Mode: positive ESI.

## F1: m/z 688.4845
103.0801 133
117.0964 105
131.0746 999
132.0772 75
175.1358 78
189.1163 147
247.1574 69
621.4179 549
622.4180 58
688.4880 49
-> Ion formula probably C33H70NO13+. This scan alone may not settle the call. Retention 366 s.
Peaks:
  247.1574 = C12H23O5+
  622.4180 = C31H60NO11+ loss of C2H10O2
  688.4880 = precursor

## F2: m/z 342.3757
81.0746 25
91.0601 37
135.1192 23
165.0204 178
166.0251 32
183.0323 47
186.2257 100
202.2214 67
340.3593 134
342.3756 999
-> Composition C22H48NO+; not identified further. This scan alone may not settle the call. Retention 367 s.

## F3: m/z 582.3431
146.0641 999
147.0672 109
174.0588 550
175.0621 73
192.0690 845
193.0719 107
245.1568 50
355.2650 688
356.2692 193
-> Composition C34H48NO7+; not identified further. This scan alone may not settle the call. Some main peaks are unassigned, so the spectrum may be mixed. Retention 376 s.

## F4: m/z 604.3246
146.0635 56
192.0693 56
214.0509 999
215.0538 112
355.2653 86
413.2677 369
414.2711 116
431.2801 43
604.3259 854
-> Ion formula probably C34H47NNaO7+. Retention 377 s.
Peaks:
  214.0509 = C12H8NO3+
  604.3259 = precursor
Ranked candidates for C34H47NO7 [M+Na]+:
  CC(CCC(=O)O)C1CCC2C3C(O)CC4CC(OC(=O)CC5C(=O)Nc6ccccc65)CCC4(C)C3CC(O)C12C (in silico), p=23%
  none of these, p=77%

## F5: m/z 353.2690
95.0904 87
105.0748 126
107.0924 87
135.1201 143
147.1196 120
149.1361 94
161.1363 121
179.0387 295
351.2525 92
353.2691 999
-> Ion formula probably C21H37O4+. This scan alone may not settle the call. Retention 383 s.

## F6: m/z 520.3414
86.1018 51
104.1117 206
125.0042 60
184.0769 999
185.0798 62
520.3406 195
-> Likely formula C26H50NO7P ([M+H]+, ion C26H51NO7P+). Likely class: Glycerophospholipids. Retention 385 s.
Peaks:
  184.0769 = C12H10NO+
  520.3406 = precursor

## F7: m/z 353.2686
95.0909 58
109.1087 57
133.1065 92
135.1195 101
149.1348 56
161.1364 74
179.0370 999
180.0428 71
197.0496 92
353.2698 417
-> Ion formula probably C21H37O4+. This scan alone may not settle the call. Some main peaks are unassigned, so the spectrum may be mixed. Retention 386 s.

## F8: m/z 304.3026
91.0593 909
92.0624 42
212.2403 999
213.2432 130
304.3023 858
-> Ion formula probably C21H38N+. This scan alone may not settle the call. Retention 386 s.

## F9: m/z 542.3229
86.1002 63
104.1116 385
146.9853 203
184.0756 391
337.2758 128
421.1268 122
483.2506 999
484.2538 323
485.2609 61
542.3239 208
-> Likely formula C26H50NO7P ([M+Na]+, ion C26H50NNaO7P+). Likely class: Glycerophospholipids. Retention 389 s.
Peaks:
  146.9853 = C4H4O4P+
  483.2506 = C23H41NaO7P+ loss of C3H9N
  542.3239 = precursor

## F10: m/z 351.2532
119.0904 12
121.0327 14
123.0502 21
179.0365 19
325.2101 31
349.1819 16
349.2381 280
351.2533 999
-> Ion formula probably C19H36NaO4+. This ion alone may not settle the call. Retention 395 s.

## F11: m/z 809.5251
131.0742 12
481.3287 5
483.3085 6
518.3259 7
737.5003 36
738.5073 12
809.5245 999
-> Ion formula probably C39H78NaO15+. This ion alone may not settle the call. Retention 399 s.

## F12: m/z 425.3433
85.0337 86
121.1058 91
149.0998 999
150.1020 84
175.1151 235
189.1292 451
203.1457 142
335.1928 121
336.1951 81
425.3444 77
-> Ion formula probably C29H45O2+. Some main peaks are unassigned, so the spectrum may be mixed. Retention 404 s.

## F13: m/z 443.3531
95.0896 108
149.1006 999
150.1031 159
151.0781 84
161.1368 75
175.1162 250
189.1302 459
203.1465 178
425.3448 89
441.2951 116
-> Ion formula probably C29H47O3+. This scan alone may not settle the call. Some main peaks are unassigned, so the spectrum may be mixed. Retention 406 s.

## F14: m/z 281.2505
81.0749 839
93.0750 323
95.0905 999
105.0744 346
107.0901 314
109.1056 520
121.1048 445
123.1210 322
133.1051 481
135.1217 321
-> Composition C18H33O2+; not identified further. Some main peaks are unassigned, so the spectrum may be mixed. Retention 407 s.

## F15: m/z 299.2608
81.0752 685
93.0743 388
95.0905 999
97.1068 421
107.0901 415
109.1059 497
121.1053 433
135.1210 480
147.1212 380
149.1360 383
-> Composition C18H35O3+; not identified further. This scan alone may not settle the call. Some main peaks are unassigned, so the spectrum may be mixed. Retention 407 s.

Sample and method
Sample origin: Mus musculus
Mass spectrometer: impact
This injection: extract: 50% methanol; treatment: uninfected control; method: LC-MS C18 positive ESI, maXis Impact; infection phase: post; time: day 90 post-infection; latitude and longitude as deposited: 32.84 N, 117.26 W; health: healthy; material: feces
